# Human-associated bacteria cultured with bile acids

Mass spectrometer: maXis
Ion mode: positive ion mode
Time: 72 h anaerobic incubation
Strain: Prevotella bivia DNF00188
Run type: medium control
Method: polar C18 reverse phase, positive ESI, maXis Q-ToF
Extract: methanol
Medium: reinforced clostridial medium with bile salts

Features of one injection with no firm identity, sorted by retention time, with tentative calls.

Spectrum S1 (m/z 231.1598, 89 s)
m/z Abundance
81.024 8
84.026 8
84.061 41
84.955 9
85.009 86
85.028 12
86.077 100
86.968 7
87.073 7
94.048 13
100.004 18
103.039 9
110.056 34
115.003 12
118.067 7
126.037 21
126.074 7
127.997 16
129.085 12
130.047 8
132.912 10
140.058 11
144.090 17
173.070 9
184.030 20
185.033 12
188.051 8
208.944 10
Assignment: Fragments with one fitting formula: 103.039 C4H7O3+, 85.028 C4H5O2+.

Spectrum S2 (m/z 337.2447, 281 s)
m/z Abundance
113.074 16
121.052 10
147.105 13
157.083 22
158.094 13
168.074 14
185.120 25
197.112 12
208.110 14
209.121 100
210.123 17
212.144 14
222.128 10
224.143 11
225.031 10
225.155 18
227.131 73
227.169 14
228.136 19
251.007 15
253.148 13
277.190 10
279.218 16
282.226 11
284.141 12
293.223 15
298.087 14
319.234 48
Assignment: Mass differences fit H2O to 319.234.

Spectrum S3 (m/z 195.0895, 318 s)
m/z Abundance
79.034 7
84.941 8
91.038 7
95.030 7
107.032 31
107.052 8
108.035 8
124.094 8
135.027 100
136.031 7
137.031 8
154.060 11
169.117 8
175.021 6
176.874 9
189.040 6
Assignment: No confident match or formula.

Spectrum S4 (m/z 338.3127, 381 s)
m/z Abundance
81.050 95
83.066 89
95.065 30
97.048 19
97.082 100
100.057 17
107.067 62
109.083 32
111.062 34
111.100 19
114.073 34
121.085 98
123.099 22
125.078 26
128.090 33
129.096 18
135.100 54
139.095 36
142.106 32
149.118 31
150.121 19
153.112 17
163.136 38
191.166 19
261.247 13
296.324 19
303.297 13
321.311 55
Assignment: Fragments with one fitting formula: 121.085 C5H13O3+.
